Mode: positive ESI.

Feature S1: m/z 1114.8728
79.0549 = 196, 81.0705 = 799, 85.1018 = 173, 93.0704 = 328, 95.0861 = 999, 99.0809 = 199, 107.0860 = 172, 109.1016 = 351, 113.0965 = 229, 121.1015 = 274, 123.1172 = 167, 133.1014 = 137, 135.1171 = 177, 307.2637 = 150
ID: Small ions: 133.1014 C10H13+, 113.0965 C7H13O+, 109.1016 C8H13+, 107.0860 C8H11+, 99.0809 C6H11O+, 95.0861 C7H11+, 93.0704 C7H9+, 85.1018 C6H13+, 81.0705 C6H9+, 79.0549 C6H7+. It comes off at 8.6 min.

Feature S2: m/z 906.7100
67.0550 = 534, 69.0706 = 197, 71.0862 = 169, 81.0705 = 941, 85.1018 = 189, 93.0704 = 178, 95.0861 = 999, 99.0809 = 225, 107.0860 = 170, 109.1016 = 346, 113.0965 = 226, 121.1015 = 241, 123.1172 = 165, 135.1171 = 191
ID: Small ions: 113.0965 C7H13O+, 109.1016 C8H13+, 107.0860 C8H11+, 99.0809 C6H11O+, 95.0861 C7H11+, 93.0704 C7H9+, 85.1018 C6H13+, 81.0705 C6H9+, 69.0706 C5H9+. It comes off at 8.6 min.

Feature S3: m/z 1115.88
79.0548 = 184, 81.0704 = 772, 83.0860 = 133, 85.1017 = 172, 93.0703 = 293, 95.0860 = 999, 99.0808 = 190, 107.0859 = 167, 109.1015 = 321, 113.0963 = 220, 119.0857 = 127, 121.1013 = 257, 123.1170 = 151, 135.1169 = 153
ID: Small ions: 119.0857 C9H11+, 113.0963 C7H13O+, 109.1015 C8H13+, 107.0859 C8H11+, 99.0808 C6H11O+, 95.0860 C7H11+, 93.0703 C7H9+, 85.1017 C6H13+, 83.0860 C6H11+, 81.0704 C6H9+, 79.0548 C6H7+. It comes off at 8.6 min.

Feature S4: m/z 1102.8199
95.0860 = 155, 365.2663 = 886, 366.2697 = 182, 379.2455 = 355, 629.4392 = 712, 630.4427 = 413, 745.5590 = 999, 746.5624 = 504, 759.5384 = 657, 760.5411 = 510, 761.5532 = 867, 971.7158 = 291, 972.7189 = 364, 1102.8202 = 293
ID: Small ions: 95.0860 C7H11+. It comes off at 8.6 min.

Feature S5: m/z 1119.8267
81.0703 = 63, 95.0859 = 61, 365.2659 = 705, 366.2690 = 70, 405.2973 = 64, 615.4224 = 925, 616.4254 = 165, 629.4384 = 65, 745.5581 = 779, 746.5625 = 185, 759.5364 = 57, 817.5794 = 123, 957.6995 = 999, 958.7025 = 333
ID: Small ions: 95.0859 C7H11+, 81.0703 C6H9+. It comes off at 8.6 min.

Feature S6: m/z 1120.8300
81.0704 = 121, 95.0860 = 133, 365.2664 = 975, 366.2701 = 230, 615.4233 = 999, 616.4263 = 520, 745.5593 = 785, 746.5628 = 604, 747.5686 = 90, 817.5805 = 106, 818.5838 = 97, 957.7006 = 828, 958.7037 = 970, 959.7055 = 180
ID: Small ions: 95.0860 C7H11+, 81.0704 C6H9+. It comes off at 8.6 min.

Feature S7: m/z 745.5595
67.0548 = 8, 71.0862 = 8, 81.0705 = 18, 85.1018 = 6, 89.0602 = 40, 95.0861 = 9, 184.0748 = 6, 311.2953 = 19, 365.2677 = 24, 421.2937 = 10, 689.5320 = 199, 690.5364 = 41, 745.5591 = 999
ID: Small ions: 89.0602 C4H9O2+, 81.0705 C6H9+. Often a marker: 89.0602 (polyethylene glycol unit); isomers are possible. It comes off at 8.6 min.

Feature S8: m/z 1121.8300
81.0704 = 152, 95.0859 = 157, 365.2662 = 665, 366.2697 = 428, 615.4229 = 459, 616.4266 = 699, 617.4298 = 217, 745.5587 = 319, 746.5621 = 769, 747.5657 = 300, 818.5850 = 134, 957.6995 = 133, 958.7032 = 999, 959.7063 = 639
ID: Small ions: 95.0859 C7H11+, 81.0704 C6H9+. It comes off at 8.6 min.

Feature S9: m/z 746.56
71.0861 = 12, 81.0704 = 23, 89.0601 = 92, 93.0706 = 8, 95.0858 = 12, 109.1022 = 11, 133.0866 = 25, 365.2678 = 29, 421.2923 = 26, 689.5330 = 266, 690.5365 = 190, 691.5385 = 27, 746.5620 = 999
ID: Small ions: 133.0866 C6H13O3+, 89.0601 C4H9O2+, 81.0704 C6H9+. Often a marker: 89.0601 (polyethylene glycol unit); isomers are possible. It comes off at 8.7 min.

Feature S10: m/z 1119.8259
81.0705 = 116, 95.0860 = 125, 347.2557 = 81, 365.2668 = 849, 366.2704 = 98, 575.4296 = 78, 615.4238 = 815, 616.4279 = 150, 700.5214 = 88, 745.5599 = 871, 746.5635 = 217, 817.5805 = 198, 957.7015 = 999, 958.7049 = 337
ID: Small ions: 95.0860 C7H11+, 81.0705 C6H9+. It comes off at 8.7 min.

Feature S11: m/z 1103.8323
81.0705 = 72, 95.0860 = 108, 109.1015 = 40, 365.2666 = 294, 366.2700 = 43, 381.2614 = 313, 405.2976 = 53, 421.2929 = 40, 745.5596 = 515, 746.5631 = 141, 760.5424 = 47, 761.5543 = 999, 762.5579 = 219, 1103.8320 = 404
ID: Small ions: 95.0860 C7H11+, 81.0705 C6H9+. It comes off at 8.7 min.

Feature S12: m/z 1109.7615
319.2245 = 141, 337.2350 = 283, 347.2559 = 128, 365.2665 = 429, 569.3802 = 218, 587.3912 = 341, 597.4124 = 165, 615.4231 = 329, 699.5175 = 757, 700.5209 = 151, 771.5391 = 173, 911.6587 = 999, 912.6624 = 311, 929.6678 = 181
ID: Unknown. It comes off at 8.7 min.

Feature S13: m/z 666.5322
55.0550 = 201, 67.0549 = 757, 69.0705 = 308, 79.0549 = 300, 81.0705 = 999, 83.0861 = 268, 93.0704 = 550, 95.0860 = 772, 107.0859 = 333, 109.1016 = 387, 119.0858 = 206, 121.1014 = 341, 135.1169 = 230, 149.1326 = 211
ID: Small ions: 149.1326 C11H17+, 119.0858 C9H11+, 109.1016 C8H13+, 107.0859 C8H11+, 95.0860 C7H11+, 93.0704 C7H9+, 83.0861 C6H11+, 81.0705 C6H9+, 79.0549 C6H7+, 69.0705 C5H9+, 67.0549 C5H7+. It comes off at 8.7 min.

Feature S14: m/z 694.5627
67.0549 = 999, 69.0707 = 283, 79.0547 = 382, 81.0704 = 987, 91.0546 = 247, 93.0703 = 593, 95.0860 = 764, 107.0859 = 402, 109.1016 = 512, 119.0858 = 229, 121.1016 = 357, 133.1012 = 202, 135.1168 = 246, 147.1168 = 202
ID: Small ions: 147.1168 C11H15+, 133.1012 C10H13+, 119.0858 C9H11+, 109.1016 C8H13+, 107.0859 C8H11+, 95.0860 C7H11+, 93.0703 C7H9+, 91.0546 C7H7+, 81.0704 C6H9+, 79.0547 C6H7+, 67.0549 C5H7+. Often a marker: 91.0546 (benzyl or tropylium); isomers are possible. It comes off at 8.7 min.

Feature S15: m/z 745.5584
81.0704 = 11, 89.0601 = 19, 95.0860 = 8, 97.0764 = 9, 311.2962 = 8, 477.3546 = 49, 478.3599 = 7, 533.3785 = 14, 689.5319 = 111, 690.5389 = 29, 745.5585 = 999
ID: Small ions: 97.0764 C5H9N2+, 95.0860 C7H11+, 89.0601 C4H9O2+, 81.0704 C6H9+. Often a marker: 89.0601 (polyethylene glycol unit); isomers are possible. It comes off at 8.7 min.

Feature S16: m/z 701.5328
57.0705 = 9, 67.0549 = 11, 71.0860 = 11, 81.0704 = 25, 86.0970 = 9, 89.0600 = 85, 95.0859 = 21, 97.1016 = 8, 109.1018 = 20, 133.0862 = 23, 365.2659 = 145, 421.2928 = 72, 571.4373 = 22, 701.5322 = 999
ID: Small ions: 133.0862 C6H13O3+, 109.1018 C8H13+, 97.1016 C7H13+, 95.0859 C7H11+, 89.0600 C4H9O2+, 86.0970 C5H12N+, 81.0704 C6H9+, 71.0860 C5H11+, 67.0549 C5H7+, 57.0705 C4H9+. Often a marker: 133.0862 (polyethylene glycol unit), 89.0600 (polyethylene glycol unit); isomers are possible. It comes off at 8.8 min.

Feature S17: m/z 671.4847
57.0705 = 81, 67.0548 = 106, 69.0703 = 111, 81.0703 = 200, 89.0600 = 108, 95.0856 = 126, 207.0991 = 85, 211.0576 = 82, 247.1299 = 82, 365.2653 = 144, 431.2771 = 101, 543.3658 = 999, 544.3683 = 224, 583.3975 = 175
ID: Small ions: 95.0856 C7H11+, 89.0600 C4H9O2+, 81.0703 C6H9+, 69.0703 C5H9+, 67.0548 C5H7+, 57.0705 C4H9+. It comes off at 8.8 min.

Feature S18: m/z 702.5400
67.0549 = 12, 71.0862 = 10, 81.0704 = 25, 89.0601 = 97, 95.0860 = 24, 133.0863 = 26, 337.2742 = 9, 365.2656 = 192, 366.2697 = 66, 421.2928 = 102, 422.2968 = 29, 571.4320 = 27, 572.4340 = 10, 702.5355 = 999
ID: Small ions: 133.0863 C6H13O3+, 95.0860 C7H11+, 89.0601 C4H9O2+, 81.0704 C6H9+, 67.0549 C5H7+. Often a marker: 89.0601 (polyethylene glycol unit); isomers are possible. It comes off at 8.8 min.

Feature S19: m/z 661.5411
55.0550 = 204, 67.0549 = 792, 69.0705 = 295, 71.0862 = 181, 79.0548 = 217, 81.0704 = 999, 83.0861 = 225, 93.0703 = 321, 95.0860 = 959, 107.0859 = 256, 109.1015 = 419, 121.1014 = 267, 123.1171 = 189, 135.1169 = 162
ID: Small ions: 109.1015 C8H13+, 107.0859 C8H11+, 95.0860 C7H11+, 93.0703 C7H9+, 83.0861 C6H11+, 81.0704 C6H9+, 79.0548 C6H7+, 71.0862 C5H11+, 69.0705 C5H9+, 67.0549 C5H7+. It comes off at 8.8 min.

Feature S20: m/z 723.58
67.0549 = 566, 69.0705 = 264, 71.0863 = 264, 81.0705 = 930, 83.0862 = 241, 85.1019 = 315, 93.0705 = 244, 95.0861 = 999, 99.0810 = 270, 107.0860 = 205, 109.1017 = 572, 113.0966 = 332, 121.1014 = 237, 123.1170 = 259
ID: Small ions: 113.0966 C7H13O+, 109.1017 C8H13+, 107.0860 C8H11+, 99.0810 C6H11O+, 95.0861 C7H11+, 93.0705 C7H9+, 85.1019 C6H13+, 83.0862 C6H11+, 81.0705 C6H9+, 69.0705 C5H9+. It comes off at 8.8 min.

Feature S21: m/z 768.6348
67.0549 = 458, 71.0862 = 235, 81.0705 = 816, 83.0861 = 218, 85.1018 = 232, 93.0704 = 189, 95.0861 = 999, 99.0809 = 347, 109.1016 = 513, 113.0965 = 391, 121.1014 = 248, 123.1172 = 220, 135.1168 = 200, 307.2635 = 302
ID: Small ions: 113.0965 C7H13O+, 109.1016 C8H13+, 99.0809 C6H11O+, 95.0861 C7H11+, 93.0704 C7H9+, 85.1018 C6H13+, 83.0861 C6H11+, 81.0705 C6H9+, 71.0862 C5H11+. It comes off at 8.8 min.

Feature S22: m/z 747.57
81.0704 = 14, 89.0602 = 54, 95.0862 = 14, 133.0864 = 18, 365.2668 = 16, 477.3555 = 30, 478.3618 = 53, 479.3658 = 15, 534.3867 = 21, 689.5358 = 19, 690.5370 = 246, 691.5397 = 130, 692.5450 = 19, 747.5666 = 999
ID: Small ions: 133.0864 C6H13O3+, 95.0862 C7H11+, 89.0602 C4H9O2+, 81.0704 C6H9+. Often a marker: 89.0602 (polyethylene glycol unit); isomers are possible. It comes off at 8.8 min.

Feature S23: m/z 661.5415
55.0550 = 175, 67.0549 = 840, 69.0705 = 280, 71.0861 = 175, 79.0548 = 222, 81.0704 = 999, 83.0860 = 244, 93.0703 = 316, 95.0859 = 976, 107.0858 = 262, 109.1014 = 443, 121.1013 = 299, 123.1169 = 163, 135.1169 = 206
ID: Small ions: 109.1014 C8H13+, 107.0858 C8H11+, 95.0859 C7H11+, 93.0703 C7H9+, 83.0860 C6H11+, 81.0704 C6H9+, 79.0548 C6H7+, 71.0861 C5H11+, 69.0705 C5H9+, 67.0549 C5H7+. It comes off at 8.8 min.

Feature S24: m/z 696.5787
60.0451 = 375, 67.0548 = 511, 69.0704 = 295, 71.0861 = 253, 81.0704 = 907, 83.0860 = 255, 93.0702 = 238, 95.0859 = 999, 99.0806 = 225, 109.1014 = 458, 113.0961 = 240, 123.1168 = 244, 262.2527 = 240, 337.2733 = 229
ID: Small ions: 113.0961 C7H13O+, 109.1014 C8H13+, 99.0806 C6H11O+, 95.0859 C7H11+, 93.0702 C7H9+, 83.0860 C6H11+, 81.0704 C6H9+, 71.0861 C5H11+, 69.0704 C5H9+, 67.0548 C5H7+. It comes off at 8.8 min.

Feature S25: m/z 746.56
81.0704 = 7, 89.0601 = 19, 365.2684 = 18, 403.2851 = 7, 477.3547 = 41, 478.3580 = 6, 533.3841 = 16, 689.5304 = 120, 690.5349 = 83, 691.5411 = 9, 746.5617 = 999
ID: Small ions: 89.0601 C4H9O2+, 81.0704 C6H9+. Often a marker: 89.0601 (polyethylene glycol unit); isomers are possible. It comes off at 8.8 min.

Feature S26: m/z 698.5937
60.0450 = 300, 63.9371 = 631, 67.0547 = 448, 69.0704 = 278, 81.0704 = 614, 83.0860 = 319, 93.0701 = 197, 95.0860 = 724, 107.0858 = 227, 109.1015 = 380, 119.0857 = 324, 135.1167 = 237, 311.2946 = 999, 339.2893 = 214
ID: Small ions: 119.0857 C9H11+, 109.1015 C8H13+, 107.0858 C8H11+, 95.0860 C7H11+, 93.0701 C7H9+, 83.0860 C6H11+, 81.0704 C6H9+, 69.0704 C5H9+, 67.0547 C5H7+, 60.0450 C2H6NO+. It comes off at 8.9 min.

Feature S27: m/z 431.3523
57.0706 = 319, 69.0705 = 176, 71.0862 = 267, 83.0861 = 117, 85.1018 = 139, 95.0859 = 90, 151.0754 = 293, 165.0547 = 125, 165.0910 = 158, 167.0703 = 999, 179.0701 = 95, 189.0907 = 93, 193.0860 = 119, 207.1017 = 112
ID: Small ions: 95.0859 C7H11+, 85.1018 C6H13+, 83.0861 C6H11+, 71.0862 C5H11+, 69.0705 C5H9+. It comes off at 8.9 min.

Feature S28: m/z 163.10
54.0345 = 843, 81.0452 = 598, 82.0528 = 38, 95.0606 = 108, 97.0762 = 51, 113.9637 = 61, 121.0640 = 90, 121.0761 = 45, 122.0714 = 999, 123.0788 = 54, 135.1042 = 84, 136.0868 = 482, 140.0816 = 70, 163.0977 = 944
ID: Small ions: 95.0606 C5H7N2+, 81.0452 C4H5N2+. It comes off at 8.9 min.

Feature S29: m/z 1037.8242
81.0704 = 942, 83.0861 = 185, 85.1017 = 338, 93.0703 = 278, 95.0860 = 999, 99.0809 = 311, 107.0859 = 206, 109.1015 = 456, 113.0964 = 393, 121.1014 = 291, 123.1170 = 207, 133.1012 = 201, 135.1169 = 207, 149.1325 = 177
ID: Small ions: 149.1325 C11H17+, 133.1012 C10H13+, 113.0964 C7H13O+, 109.1015 C8H13+, 107.0859 C8H11+, 99.0809 C6H11O+, 95.0860 C7H11+, 93.0703 C7H9+, 85.1017 C6H13+, 83.0861 C6H11+, 81.0704 C6H9+. It comes off at 8.9 min.

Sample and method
Sample origin: Euphorbiaceae
Mass spectrometer: Q-Exactive Plus
Preparation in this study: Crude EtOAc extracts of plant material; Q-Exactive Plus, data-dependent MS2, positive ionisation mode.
Setting: New Caledonia
Method: Q-Exactive Plus, ddMS2, positive mode
Material: plant crude extract
Extract: ethyl acetate
Title: New Caledonian Euphorbiaceae part1
